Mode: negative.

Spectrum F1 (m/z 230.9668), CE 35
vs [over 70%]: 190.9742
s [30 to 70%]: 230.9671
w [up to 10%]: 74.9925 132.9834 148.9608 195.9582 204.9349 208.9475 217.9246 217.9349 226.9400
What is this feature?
Reads as inorganic or metal-containing ion. Estimated probability 0.80. RT 13.7 min.

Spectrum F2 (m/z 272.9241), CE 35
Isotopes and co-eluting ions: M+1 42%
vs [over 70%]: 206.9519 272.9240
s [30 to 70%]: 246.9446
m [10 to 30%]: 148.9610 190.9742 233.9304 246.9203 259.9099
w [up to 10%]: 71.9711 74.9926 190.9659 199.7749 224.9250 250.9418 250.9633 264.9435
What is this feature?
Reads as inorganic or metal-containing ion. Estimated probability 0.80. RT 13.7 min.

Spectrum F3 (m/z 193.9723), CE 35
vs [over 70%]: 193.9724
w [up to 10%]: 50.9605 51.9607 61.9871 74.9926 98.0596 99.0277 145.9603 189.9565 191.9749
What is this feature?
Reads as inorganic or metal-containing ion. Estimated probability 0.65. RT 13.7 min.

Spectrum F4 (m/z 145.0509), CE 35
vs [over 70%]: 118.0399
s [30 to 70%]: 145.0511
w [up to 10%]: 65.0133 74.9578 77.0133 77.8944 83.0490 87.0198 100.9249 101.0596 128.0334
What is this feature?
Best ion formula, uncertain: C6H9O4-. The call may need more than this one scan. Much of the strong signal is not assigned to this ion. RT 13.8 min.

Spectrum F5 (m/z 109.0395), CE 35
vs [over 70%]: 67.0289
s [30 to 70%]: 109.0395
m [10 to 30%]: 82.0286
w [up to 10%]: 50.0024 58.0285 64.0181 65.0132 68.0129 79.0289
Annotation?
Losses from the precursor: HCN to 82.0286, C2H2O to 67.0289. Formula: undetermined. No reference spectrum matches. RT 13.8 min.

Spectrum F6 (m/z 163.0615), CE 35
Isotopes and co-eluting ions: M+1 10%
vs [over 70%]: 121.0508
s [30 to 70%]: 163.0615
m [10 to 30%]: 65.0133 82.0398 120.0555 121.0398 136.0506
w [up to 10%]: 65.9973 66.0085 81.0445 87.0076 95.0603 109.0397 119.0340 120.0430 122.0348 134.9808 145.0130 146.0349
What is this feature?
Losses from the precursor: HCN to 136.0506, C2H2O to 121.0508, HNCO to 120.0555. By mass alone: 121.0508 C4H9O4-. Formula candidates: C6H11O5- (20% of fragment height). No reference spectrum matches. RT 13.8 min.

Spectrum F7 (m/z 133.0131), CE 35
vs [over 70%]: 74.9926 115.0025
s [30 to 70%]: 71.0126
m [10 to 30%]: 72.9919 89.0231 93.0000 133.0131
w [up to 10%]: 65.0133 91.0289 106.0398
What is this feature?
Losses from the precursor: H2O to 115.0025. Formula: undetermined. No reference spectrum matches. The spectrum may be mixed. RT 13.9 min.

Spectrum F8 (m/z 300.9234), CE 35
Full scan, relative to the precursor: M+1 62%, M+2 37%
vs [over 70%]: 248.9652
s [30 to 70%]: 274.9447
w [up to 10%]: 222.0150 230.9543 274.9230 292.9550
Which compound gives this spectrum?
Reads as inorganic or metal-containing ion. Estimated probability 0.80. RT 13.9 min.

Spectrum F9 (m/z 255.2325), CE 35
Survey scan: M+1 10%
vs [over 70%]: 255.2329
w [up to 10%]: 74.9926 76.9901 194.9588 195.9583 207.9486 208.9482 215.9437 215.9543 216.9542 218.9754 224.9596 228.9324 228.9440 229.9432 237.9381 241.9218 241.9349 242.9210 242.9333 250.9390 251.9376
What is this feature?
Ion formula C16H31O2-; adduct and structure open. RT 13.9 min.

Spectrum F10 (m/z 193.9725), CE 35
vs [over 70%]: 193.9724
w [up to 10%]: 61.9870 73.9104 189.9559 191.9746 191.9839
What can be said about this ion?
Reads as inorganic or metal-containing ion. Estimated probability 0.65. RT 13.9 min.

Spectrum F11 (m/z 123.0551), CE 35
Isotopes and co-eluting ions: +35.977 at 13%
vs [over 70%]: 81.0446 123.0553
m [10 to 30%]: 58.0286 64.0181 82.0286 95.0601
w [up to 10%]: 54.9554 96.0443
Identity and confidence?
Losses from the precursor: HCN to 96.0443, CO to 95.0601, C2H2O to 81.0446. Formula: undetermined. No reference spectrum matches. RT 14.0 min.

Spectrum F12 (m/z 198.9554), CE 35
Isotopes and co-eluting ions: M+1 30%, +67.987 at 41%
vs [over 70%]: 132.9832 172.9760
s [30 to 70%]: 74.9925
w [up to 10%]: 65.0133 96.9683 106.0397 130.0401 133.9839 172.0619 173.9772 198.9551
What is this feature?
Reads as inorganic or metal-containing ion. Estimated probability 0.80. RT 14.0 min.

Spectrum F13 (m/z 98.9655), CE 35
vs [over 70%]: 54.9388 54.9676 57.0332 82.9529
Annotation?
Reads as inorganic or metal-containing ion. Estimated probability 0.80. RT 14.0 min.

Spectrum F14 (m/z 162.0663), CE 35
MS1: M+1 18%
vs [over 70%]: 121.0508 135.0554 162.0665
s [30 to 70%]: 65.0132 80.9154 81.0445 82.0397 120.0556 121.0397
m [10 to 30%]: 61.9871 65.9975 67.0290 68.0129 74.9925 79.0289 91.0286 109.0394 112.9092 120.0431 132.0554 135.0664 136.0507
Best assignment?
Losses from the precursor: HCN to 135.0554, CH2O to 132.0554, C2H2O to 120.0556. By mass alone: 121.0508 C4H9O4-. Formula: undetermined. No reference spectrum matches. RT 14.1 min.

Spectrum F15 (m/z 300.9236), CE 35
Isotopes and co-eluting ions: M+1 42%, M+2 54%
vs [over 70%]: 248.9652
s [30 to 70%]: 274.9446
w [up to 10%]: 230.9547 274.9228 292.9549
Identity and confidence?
Reads as inorganic or metal-containing ion. Estimated probability 0.80. RT 14.1 min.

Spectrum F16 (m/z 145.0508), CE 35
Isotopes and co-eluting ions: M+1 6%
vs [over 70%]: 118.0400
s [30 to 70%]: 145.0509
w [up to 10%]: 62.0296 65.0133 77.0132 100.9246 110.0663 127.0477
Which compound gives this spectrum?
Best ion formula, uncertain: C6H9O4-. A better scan would help confirm this. Much of the strong signal is not assigned to this ion. RT 14.1 min.

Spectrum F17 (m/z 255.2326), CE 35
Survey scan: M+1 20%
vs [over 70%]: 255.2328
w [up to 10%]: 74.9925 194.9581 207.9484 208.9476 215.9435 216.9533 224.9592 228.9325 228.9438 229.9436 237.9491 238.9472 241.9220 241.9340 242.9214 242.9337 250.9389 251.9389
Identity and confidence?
Ion formula C16H31O2-; adduct and structure open. RT 14.1 min.

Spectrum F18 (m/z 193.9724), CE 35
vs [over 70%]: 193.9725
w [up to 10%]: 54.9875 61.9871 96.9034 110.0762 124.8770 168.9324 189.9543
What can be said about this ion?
Reads as inorganic or metal-containing ion. Estimated probability 0.65. RT 14.1 min.

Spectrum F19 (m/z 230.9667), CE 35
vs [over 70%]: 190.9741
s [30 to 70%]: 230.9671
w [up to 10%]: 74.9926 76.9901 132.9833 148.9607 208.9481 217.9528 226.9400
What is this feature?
Reads as inorganic or metal-containing ion. Estimated probability 0.80. The spectrum may be mixed. RT 14.2 min.

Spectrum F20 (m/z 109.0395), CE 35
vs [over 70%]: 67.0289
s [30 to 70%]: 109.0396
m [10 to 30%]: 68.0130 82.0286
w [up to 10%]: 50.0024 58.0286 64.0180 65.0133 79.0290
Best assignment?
Losses from the precursor: HCN to 82.0286, C2H2O to 67.0289. Formula: undetermined. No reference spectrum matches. RT 14.2 min.

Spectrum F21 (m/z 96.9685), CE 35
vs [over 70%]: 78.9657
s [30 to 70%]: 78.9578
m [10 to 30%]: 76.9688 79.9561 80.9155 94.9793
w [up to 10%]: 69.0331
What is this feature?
Reads as inorganic or metal-containing ion. Estimated probability 0.80. RT 14.2 min.

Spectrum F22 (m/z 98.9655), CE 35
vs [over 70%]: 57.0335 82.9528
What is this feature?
Reads as inorganic or metal-containing ion. A better scan would help confirm this. Estimated probability 0.78. RT 14.2 min.

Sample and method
Instrument: Q Exactive
Sample metadata: run type: pooled QC; method: HILIC negative mode DDA; material: Marine particulate matter; chromatography: HILIC; SeQuant ZIC- pHILIC (150 x 2.1mm,5um)
Data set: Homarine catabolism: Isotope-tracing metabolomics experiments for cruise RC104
